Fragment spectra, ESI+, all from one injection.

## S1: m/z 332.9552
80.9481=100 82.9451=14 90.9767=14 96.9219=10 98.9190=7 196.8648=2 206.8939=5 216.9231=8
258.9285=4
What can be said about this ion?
Reads as inorganic or metal-containing ion. Confidence 0.80. Observed at 0.6 min.

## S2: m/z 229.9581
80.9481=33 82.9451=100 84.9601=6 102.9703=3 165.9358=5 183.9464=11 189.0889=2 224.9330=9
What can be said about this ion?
Reads as inorganic or metal-containing ion. Confidence 0.80. Observed at 0.6 min.

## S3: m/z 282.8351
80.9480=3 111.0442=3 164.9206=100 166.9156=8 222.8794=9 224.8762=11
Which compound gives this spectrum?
Reads as inorganic or metal-containing ion. Confidence 0.80. Observed at 0.7 min.

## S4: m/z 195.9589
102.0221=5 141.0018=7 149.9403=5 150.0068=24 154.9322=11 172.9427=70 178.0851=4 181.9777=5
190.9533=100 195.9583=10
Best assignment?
Reads as inorganic or metal-containing ion. Confidence 0.80. Observed at 0.9 min.

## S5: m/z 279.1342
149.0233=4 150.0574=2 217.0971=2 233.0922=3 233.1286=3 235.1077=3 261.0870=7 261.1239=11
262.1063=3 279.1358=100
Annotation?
Losses from the precursor: H2O to 261.1239, CH2O2 to 233.1286, C2H6O to 233.0922. Formula: undetermined. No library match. Observed at 1.3 min.

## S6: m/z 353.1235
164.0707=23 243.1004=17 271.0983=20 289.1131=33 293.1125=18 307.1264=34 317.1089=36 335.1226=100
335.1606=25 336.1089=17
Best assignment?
Formula: undetermined. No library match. Observed at 2.8 min.

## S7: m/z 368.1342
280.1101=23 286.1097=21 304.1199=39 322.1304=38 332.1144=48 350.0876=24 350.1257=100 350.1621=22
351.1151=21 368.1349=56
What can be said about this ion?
C17H22NO8+; most likely C17H21NO8 as [M+H]+. No structure assigned. Observed at 2.9 min.

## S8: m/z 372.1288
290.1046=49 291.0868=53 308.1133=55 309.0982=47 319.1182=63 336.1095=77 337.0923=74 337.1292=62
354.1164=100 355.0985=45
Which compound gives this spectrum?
Composition C16H22NO9+; not identified further. Observed at 2.9 min.

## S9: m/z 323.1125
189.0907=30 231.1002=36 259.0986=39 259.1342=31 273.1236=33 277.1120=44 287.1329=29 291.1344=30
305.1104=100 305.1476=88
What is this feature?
Tentative composition C16H19O7+. This spectrum alone may not be enough to confirm it. Observed at 3.6 min.

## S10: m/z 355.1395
203.1067=56[C13H15O2+] 227.1072=48[C15H15O2+] 231.1013=59[C14H15O3+] 245.1172=69[C15H17O3+] 273.1127=87[C16H17O4+ (CH6O4 lost)] 291.1238=99[C16H19O5+ (CH2O2 + H2O lost)] 301.1079=50[C17H17O5+ (3 H2O lost)] 319.1198=97
337.1332=100 355.1429=56[precursor]
Identity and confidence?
C17H23O8+; most likely C17H22O8 as [M+H]+. No structure assigned. Confidence 0.94. Observed at 3.7 min.

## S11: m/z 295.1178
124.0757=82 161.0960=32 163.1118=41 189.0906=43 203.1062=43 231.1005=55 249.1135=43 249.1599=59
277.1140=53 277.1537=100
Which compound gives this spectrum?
Losses from the precursor: CH2O2 to 249.1135. Small ions: 163.1118 C11H15O+, 124.0757 C7H10NO+. Formula: undetermined. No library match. Observed at 3.9 min.

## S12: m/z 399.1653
215.1075=50[C14H15O2+] 229.1224=51[C15H17O2+] 271.1340=53[C17H19O3+] 299.1296=56 317.1402=100 335.1510=70 345.1352=54 363.1461=81
364.1456=57 381.1561=57
Best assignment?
C19H27O9+; most likely C19H26O9 as [M+H]+. No structure assigned. Confidence 0.74. Observed at 4.7 min.

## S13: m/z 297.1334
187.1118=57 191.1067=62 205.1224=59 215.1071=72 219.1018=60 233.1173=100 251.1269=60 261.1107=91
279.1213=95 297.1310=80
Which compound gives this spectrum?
Losses from the precursor: CH2O2 to 251.1269, CH2O2 + H2O to 233.1173. Formula: undetermined. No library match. Observed at 5.2 min.

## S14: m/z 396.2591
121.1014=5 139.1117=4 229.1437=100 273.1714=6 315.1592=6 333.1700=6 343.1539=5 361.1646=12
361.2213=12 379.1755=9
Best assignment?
Composition C18H38NO8+; not identified further. Some main peaks are unassigned, so the spectrum may be mixed. Observed at 6.9 min.

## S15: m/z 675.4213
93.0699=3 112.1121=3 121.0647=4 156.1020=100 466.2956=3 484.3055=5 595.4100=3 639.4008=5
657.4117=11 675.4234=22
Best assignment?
Losses from the precursor: H2O to 657.4117. Tentative formulas, best first: C37H59N2O9+ (100% of fragment height). If right, neutral C37H58N2O9, [M+H]+. Under C37H59N2O9+: fragment formulas: 657.4117 C37H57N2O8+, 639.4008 C37H55N2O7+, 484.3055 C29H42NO5+, 156.1020 C8H14NO2+, 121.0647 C8H9O+. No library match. Observed at 7.2 min.

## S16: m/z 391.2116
107.0856=19[C8H11+] 133.1012=18[C10H13+] 149.0234=100[C8H5O3+] 327.1592=18[C20H23O4+ (C2H8O2 lost)] 327.1958=24[C21H27O3+ (CH2O2 + H2O lost)] 345.1695=18[C20H25O5+ (C2H6O lost)] 355.1910=24[C22H27O4+ (2 H2O lost)] 373.1636=25
373.2014=29[C22H29O5+ (H2O lost)] 391.2112=47[precursor]
What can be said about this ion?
Composition C22H31O6+; not identified further. A better scan would help confirm this. Confidence 0.98. Observed at 7.3 min.

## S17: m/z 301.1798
95.0856=20[C7H11+] 107.0856=17[C8H11+] 157.1012=17[C12H13+] 171.1169=18[C13H15+] 241.1588=18[C17H21O+ (C2H4O2 lost)] 255.1383=18[C17H19O2+ (C2H6O lost)] 255.1749=22[C18H23O+ (CH2O2 lost)] 283.1337=27
283.1706=52 301.1805=100[precursor]
Which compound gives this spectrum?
Composition C19H25O3+; not identified further. Confidence 1.00. Observed at 8.7 min.

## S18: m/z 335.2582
81.0701=66[C6H9+] 95.0856=86[C7H11+] 107.0856=75[C8H11+] 109.1012=81[C8H13+] 119.0856=62[C9H11+] 121.1013=70[C9H13+] 133.1013=57[C10H13+] 289.2163=66[C19H29O2+ (C2H6O lost)]
299.2004=58 317.2112=100
Identity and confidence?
Composition C21H35O3+; not identified further. Confidence 1.00. Observed at 9.9 min.

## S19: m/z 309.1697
137.0597=10[C8H9O2+] 141.0911=10[C8H13O2+] 165.0911=16[C10H13O2+] 179.0340=14[C9H7O4+] 193.0860=13[C11H13O3+] 207.1017=100[C12H15O3+] 211.0966=73[C11H15O4+ (C6H10O lost)] 235.0966=42[C13H15O4+ (C4H10O lost)]
253.1069=65[C13H17O5+ (C4H8 lost)] 253.1433=33[C14H21O4+ (C3H4O lost)]
Best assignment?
C17H25O5+; most likely C17H24O5 as [M+H]+. No structure assigned. Confidence 0.86. Observed at 10.0 min.

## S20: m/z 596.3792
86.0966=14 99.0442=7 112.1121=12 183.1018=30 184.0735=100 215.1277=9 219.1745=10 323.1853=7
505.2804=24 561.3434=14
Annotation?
Losses from the precursor: H2O + NH3 to 561.3434. Tentative formulas, best first: C32H54NO9+ (82% of fragment height). Under C32H54NO9+: fragments: 561.3434 C32H49O8+, 323.1853 C18H27O5+, 219.1745 C15H23O+, 215.1277 C11H19O4+, 183.1018 C10H15O3+, 99.0442 C5H7O2+. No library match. Observed at 10.3 min.

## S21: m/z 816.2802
91.0543=47[C7H7+] 199.0729=9 215.0341=8[C12H7O4+] 291.0651=23[C18H11O4+] 299.1614=8 309.0760=100[C18H13O5+] 321.0756=7[C19H13O5+] 399.1227=18[C25H19O5+]
399.2490=7 400.2546=7
Annotation?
Tentative composition C50H42NO10+. Confidence 0.67. Observed at 10.4 min.
Chance of each structure for C50H38O10 [M+NH4]+: O=C(Cc1ccccc1)Oc1c(OC(=O)Cc2ccccc2)c(-c2ccc(O)cc2)c(OC(=O)Cc2ccccc2)c(OC(=O)Cc2ccccc2)c1-c1ccc(O)cc1 (45%) | none of these (55%)

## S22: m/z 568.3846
109.1013=100[C8H13+] 127.1118=17[C8H15O+] 137.0962=18[C9H13O+] 155.1067=48[C9H15O2+] 219.1745=15[C15H23O+] 267.1230=13[C14H19O5+] 273.1698=12[C14H25O5+] 323.1855=32[C18H27O5+]
421.2222=25 477.2851=56
What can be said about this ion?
C31H54NO8+; most likely C31H50O8 as [M+NH4]+. No structure assigned. Confidence 0.87. Observed at 10.5 min.

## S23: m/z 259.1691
81.0700=4[C6H9+] 95.0856=4[C7H11+] 129.0183=36 157.1013=5[C12H13+] 159.1166=4[C12H15+] 188.0833=7[C12H12O2+•] 199.1480=4[C15H19+ (C2H4O2 lost)] 203.1068=30[C13H15O2+ (C4H8 lost)]
241.1586=7[C17H21O+ (H2O lost)] 259.1696=100[precursor]
What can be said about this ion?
Composition C17H23O2+; not identified further. Confidence 0.96. Observed at 10.6 min.

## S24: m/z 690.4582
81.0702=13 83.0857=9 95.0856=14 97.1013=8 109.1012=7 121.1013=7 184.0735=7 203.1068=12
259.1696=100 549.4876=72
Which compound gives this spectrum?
Small ions: 121.1013 C9H13+, 109.1012 C8H13+, 97.1013 C7H13+, 95.0856 C7H11+, 83.0857 C6H11+, 81.0702 C6H9+. Formula: undetermined. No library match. Observed at 10.8 min.

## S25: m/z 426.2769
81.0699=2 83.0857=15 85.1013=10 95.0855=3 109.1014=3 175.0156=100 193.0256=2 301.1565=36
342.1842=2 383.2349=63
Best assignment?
Small ions: 85.1013 C6H13+, 83.0857 C6H11+. Tentative formulas, best first: C23H41NO4P+ (89% of fragment height). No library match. Observed at 11.1 min.

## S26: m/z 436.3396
81.0702=12[C6H9+] 83.0859=9[C6H11+] 87.0442=31[C4H7O2+] 95.0855=11[C7H11+] 97.1013=11[C7H13+] 109.1012=10[C8H13+] 269.2476=54[C17H33O2+] 319.2997=14[C22H39O+]
336.3286=9 436.3415=100[precursor]
Identity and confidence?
C24H47NNaO4+; most likely C24H47NO4 as [M+Na]+. No structure assigned. Class: Carboxylic acids and derivatives. Another ion of the same compound would help confirm this. Confidence 0.87. Observed at 11.2 min.

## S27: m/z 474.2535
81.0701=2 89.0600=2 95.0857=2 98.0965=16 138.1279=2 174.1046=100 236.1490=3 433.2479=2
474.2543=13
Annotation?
Small ions: 98.0965 C6H12N+. Tentative formulas, best first: C23H42NO5P2+ (82% of fragment height). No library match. Observed at 11.4 min.

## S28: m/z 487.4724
81.0702=73[C6H9+] 83.0858=53[C6H11+] 95.0857=100[C7H11+] 97.1013=76[C7H13+] 109.1013=64[C8H13+] 111.1169=30[C8H15+] 123.1170=32[C9H15+] 137.1327=17[C10H17+]
415.4293=38[C30H55+ (H8O4 lost)] 433.4414=70[C30H57O+ (3 H2O lost)]
What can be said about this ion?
[M+H]+ of C30H62O4; a weak lead is triacontane-1,3,27,29-tetrol, CC(O)CC(O)CCCCCCCCCCCCCCCCCCCCCCCC(O)CCO or something close to it. Class: Fatty Acyls. Confidence 0.51. Observed at 11.8 min.
Chance of each structure for C30H62O4 [M+H]+: triacontane-1,3,27,29-tetrol, CC(O)CC(O)CCCCCCCCCCCCCCCCCCCCCCCC(O)CCO (26%) | none of these (74%)

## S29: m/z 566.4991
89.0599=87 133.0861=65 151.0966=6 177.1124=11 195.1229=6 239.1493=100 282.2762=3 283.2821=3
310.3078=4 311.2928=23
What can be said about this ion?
Small ions: 151.0966 C6H15O4+, 133.0861 C6H13O3+, 89.0599 C4H9O2+. Possible markers: 133.0861 (polyethylene glycol unit), 89.0599 (polyethylene glycol unit). Formula: undetermined. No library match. Observed at 12.0 min.

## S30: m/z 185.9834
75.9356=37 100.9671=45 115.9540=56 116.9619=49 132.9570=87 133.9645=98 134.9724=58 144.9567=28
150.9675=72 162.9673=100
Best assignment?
Reads as inorganic or metal-containing ion. Confidence 0.80. Observed at 13.1 min.

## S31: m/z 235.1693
113.9640=5 119.0855=5[C9H11+] 147.1167=5[C11H15+ (C4H8O2 lost)] 161.0961=4[C11H13O+ (C4H10O lost)] 175.1116=8[C12H15O+ (C3H8O lost)] 179.1068=20[C11H15O2+ (C4H8 lost)] 189.0910=4 189.1275=6[C13H17O+ (C2H6O lost)]
217.1223=6 235.1693=100[precursor]
What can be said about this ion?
C15H23O2+; most likely C15H22O2 as [M+H]+. No structure assigned. Confidence 0.81. Observed at 14.3 min.

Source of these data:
Source given for the study: environmental samples
Mass spectrometer: Q Exactive
Material: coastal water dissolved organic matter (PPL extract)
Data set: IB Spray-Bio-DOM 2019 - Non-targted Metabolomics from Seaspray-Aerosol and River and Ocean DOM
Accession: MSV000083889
